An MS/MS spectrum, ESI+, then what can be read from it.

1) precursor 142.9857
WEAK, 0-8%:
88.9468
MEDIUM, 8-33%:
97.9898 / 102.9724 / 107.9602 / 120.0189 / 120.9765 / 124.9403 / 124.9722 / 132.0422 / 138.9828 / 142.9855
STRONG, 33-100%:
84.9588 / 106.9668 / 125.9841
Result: Likely inorganic or metal-containing ion. (p = 0.80). Retention time: 85 s.

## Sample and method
Source: Homo sapiens
Mass spectrometer: maXis
Preparation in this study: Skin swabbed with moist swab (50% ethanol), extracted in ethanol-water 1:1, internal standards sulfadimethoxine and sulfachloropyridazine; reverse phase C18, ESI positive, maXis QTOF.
Sample metadata: extract: ethanol-water 1:1; clinical group: healthy; material: facial skin swab; method: C18 reverse phase, ESI positive, maXis
Data set: Shiseido skin samples
Tags: skin, beauty products
Accession: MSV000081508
